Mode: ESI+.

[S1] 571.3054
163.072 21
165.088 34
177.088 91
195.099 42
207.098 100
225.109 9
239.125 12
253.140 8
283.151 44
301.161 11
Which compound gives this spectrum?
Formula candidates: C27H48NaO11+ (93% of fragment height). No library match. Elutes at 262 s.

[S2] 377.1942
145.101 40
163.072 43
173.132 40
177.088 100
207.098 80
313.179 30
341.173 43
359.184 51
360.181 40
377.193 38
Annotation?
Likely formula C21H28O6 ([M+H]+, ion C21H29O6+). This scan alone may not settle the call. Elutes at 256 s.
Structure candidates for C21H28O6 [M+H]+, most likely first: CC1CC2=C(CC3C(C)(CCC4(O)C(C)(C)C5OC5C(=O)C34C)O2)C(=O)O1 0.13 | CC(=CCCC(C)C1=CCC2(C)OC3=C(CC12)C(=O)C(O)CC3O)C(=O)O (in silico) 0.03 | something else 0.84
Fragment ions: 145.101 C11H13+ | 173.132 C13H17+ | 313.179 C20H25O3+ | 341.173 C21H25O4+ | 359.184 C21H27O5+ | 377.193 C21H29O6+ (precursor)

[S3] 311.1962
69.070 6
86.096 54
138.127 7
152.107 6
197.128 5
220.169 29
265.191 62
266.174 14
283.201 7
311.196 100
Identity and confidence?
Best ion formula, uncertain: C16H27N2O4+. This scan alone may not settle the call. Elutes at 264 s.
Fragment ions: 69.070 C5H9+ | 86.096 C5H12N+ | 138.127 C9H16N+ | 152.107 C9H14NO+ | 197.128 C10H17N2O2+ | 220.169 C14H22NO+ | 265.191 C15H25N2O2+ | 266.174 C15H24NO3+ | 283.201 C15H27N2O3+ | 311.196 C16H27N2O4+ (precursor)

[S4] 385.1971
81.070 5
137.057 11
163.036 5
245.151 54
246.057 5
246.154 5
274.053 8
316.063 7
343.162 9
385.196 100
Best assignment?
Likely formula C21H30O5 ([M+Na]+, ion C21H30NaO5+). Elutes at 262 s.
Fragment ions: 81.070 C6H9+ | 137.057 C6H10NaO2+ | 163.036 C7H8NaO3+ | 245.151 C14H22NaO2+ | 385.196 C21H30NaO5+ (precursor)

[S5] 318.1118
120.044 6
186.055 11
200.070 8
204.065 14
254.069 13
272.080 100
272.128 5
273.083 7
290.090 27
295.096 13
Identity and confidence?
Likely metal adduct ion. Elutes at 259 s.

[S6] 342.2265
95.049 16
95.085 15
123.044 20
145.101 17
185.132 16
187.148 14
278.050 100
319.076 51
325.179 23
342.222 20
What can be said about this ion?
Composition C18H32NO5+; not identified further. This scan alone may not settle the call. Elutes at 258 s.

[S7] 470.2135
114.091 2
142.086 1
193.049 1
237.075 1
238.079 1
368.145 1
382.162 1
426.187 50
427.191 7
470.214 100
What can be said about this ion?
Likely formula C24H33NO7 ([M+Na]+, ion C24H33NNaO7+). Elutes at 260 s.
Fragment ions: 426.187 C22H29NNaO6+ | 470.214 C24H33NNaO7+ (precursor)

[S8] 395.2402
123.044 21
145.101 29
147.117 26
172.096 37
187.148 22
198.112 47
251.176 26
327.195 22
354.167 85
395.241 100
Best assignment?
Best ion formula, uncertain: C22H35O6+. This scan alone may not settle the call. Elutes at 266 s.
Fragment ions: 123.044 C7H7O2+ | 145.101 C11H13+ | 147.117 C11H15+ | 187.148 C14H19+ | 327.195 C21H27O3+ | 395.241 C22H35O6+ (precursor)

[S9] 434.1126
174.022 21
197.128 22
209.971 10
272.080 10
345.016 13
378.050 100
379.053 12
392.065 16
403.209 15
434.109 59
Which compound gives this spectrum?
Precursor loses C3H6 to 392.065, C4H8 to 378.050. No confident formula. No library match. Elutes at 258 s.

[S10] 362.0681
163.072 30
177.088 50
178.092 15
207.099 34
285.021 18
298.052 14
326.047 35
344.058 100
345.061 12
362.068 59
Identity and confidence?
Reads as iron adduct ion (FeC16H20NO5+). Elutes at 260 s.

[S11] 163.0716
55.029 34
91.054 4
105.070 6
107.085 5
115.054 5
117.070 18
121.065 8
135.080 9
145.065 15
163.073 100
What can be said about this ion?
Fragments with one fitting formula: 107.085 C8H11+, 55.029 C2H3N2+. No confident formula. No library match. Elutes at 263 s.

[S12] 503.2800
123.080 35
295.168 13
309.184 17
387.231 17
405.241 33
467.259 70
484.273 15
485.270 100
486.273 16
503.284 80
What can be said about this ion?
Precursor loses H2O to 485.270, 2 H2O to 467.259. Fragments with one fitting formula: 123.080 C8H11O+. Formula candidates: C27H44NaO5S+ (83% of fragment height). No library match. Elutes at 264 s.

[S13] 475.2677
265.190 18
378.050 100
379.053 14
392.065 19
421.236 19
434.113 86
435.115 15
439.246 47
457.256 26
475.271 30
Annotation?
Best ion formula, uncertain: C27H39O7+. Much of the strong signal is not assigned to this ion. Elutes at 265 s.

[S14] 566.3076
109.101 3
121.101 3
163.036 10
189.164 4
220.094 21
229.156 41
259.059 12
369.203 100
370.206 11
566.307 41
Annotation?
Formula candidates: C31H45NNaO7+ (90% of fragment height). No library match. Elutes at 263 s.

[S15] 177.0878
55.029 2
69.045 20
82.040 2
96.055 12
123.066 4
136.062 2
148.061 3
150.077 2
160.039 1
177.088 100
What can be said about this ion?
Likely formula C7H8N6 ([M+H]+, ion C7H9N6+). Elutes at 263 s.
Fragment ions: 55.029 C2H3N2+ | 69.045 C3H5N2+ | 82.040 C3H4N3+ | 96.055 C4H6N3+ | 123.066 C5H7N4+ | 136.062 C5H6N5+ | 148.061 C6H6N5+ | 150.077 C6H8N5+ | 177.088 C7H9N6+ (precursor)

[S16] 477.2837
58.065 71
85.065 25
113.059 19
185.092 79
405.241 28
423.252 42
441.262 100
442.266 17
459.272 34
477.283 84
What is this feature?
Composition C27H41O7+; not identified further. This scan alone may not settle the call. Elutes at 257 s.
Fragment ions: 85.065 C5H9O+ | 113.059 C6H9O2+ | 405.241 C27H33O3+ | 423.252 C27H35O4+ | 441.262 C27H37O5+ | 459.272 C27H39O6+ | 477.283 C27H41O7+ (precursor)

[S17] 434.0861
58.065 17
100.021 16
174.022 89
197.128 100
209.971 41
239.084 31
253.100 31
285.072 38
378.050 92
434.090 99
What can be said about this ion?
Fragments with one fitting formula: 58.065 C3H8N+. No confident formula. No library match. Elutes at 255 s.

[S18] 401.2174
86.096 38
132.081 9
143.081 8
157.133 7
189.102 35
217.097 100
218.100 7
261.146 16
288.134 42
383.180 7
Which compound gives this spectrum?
[M+H]+ of C21H28N4O4; a weak lead is CC(C)CC1NC(=O)C(C)NC(=O)CNC(=O)C(=Cc2ccccc2)N(C)C1=O or something close to it. Class: Carboxylic acids and derivatives. Elutes at 259 s.
Structure candidates for C21H28N4O4 [M+H]+, most likely first: CC(C)CC1NC(=O)C(C)NC(=O)CNC(=O)C(=Cc2ccccc2)N(C)C1=O 0.22 | CCC(C)C1NC(=O)C(C)NC(=O)CNC(=O)C(=Cc2ccccc2)N(C)C1=O (in silico) 0.03 | something else 0.75
Fragment ions: 86.096 C5H12N+ | 132.081 C9H10N+ | 143.081 C6H11N2O2+ | 157.133 C8H17N2O+ | 189.102 C11H13N2O+ | 217.097 C12H13N2O2+ | 261.146 C14H19N3O2+• | 288.134 C15H18N3O3+

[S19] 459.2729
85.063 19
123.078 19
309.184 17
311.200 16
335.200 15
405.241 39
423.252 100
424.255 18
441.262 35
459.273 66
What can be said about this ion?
Likely formula C27H38O6 ([M+H]+, ion C27H39O6+). Class: Steroids and steroid derivatives. Elutes at 263 s.
Fragment ions: 309.184 C21H25O2+ | 311.200 C21H27O2+ | 405.241 C27H33O3+ | 423.252 C27H35O4+ | 441.262 C27H37O5+ | 459.273 C27H39O6+ (precursor)

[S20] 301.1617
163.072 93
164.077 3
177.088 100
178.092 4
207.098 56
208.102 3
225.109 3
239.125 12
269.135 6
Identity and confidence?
Likely formula C11H20N6O4 ([M+H]+, ion C11H21N6O4+). Elutes at 263 s.
Structure candidates, most likely first: COCNc1nc(N(CO)COC)nc(N(CO)COC)n1 as [M+H-H2O]+ 0.18 | COCNc1nc(NC(C)=O)nc(N(COC)COC)n1 as [M+H]+ 0.07 | COCN(CO)c1nc(NCO)nc(N(COC)COC)n1 as [M+H-H2O]+ 0.06 | COCNc1nc(N(C)COC)nc(N(C=O)COC)n1 as [M+H]+ 0.04 | something else 0.65
Fragment ions: 163.072 C6H7N6+ | 207.098 C8H11N6O+ | 239.125 C9H15N6O2+ | 269.135 C10H17N6O3+

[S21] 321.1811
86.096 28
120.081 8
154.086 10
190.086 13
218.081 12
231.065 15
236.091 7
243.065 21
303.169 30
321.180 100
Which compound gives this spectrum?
Likely metal adduct ion. Elutes at 257 s.

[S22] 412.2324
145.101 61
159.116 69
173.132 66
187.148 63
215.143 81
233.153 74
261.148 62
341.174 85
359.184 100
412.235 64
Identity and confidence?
Formula candidates: C21H34NO7+ (90% of fragment height). Under C21H34NO7+: fragment formulas: 359.184 C21H27O5+, 341.174 C21H25O4+, 261.148 C16H21O3+, 233.153 C15H21O2+, 215.143 C15H19O+, 187.148 C14H19+, 173.132 C13H17+, 159.116 C12H15+, 145.101 C11H13+. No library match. Elutes at 258 s.

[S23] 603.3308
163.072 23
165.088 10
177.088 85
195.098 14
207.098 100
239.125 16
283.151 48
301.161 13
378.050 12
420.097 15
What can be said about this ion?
No confident formula. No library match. Elutes at 261 s.

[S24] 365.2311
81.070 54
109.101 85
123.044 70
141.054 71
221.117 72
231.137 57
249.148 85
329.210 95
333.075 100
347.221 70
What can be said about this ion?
Likely formula C21H32O5 ([M+H]+, ion C21H33O5+). Elutes at 256 s.
Fragment ions: 81.070 C6H9+ | 109.101 C8H13+ | 123.044 C7H7O2+ | 141.054 C7H9O3+ | 221.117 C13H17O3+ | 231.137 C15H19O2+ | 249.148 C15H21O3+ | 329.210 C21H29O3+ | 347.221 C21H31O4+

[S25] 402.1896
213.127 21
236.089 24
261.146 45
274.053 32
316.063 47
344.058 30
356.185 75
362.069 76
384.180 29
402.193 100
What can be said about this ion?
Precursor loses H2O to 384.180, CH2O2 to 356.185. No confident formula. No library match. Elutes at 264 s.

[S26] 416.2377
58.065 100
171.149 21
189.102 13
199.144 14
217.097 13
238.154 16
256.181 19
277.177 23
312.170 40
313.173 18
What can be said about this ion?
Formula candidates: C19H34N3O7+ (88% of fragment height). If right, neutral C19H33N3O7, [M+H]+. Under C19H34N3O7+: assigned ions: 312.170 C18H22N3O2+, 256.181 C16H22N3+, 238.154 C12H20N3O2+, 217.097 C12H13N2O2+, 199.144 C10H19N2O2+, 189.102 C11H13N2O+, 171.149 C9H19N2O+, 58.065 C3H8N+. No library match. Elutes at 266 s.

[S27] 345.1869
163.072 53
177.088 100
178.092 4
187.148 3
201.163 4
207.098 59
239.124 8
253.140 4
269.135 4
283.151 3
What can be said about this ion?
Best ion formula, uncertain: C13H25N6O5+. This ion alone may not settle the call. Elutes at 261 s.
Fragment ions: 163.072 C6H7N6+ | 177.088 C7H9N6+ | 239.124 C9H15N6O2+ | 269.135 C10H17N6O3+

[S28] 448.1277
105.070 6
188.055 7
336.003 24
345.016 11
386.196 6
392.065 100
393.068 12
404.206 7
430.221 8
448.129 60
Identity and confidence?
Precursor loses C4H8 to 392.065. Fragments with one fitting formula: 105.070 C8H9+. Formula candidates: C18H28NO8P2+ (80% of fragment height). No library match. Elutes at 257 s.

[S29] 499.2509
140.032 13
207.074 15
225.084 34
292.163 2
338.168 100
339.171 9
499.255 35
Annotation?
Best ion formula, uncertain: C24H36N4NaO6+. Elutes at 259 s.
Fragment ions: 140.032 C4H7NNaO3+ | 207.074 C8H12N2NaO3+ | 225.084 C8H14N2NaO4+ | 338.168 C14H25N3NaO5+ | 499.255 C24H36N4NaO6+ (precursor)

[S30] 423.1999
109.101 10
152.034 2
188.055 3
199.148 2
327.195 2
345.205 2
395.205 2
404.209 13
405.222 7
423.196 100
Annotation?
Precursor loses CO to 395.205. Fragments with one fitting formula: 109.101 C8H13+. No confident formula. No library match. Elutes at 260 s.

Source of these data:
Source: Alternaria
Instrument: Q Exactive
Time: 3 weeks
Material: fungal culture extract
Extract: ethyl acetate
Method: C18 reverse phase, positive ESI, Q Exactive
Project: Chemical and Genetic Fungal Diversity
Accession: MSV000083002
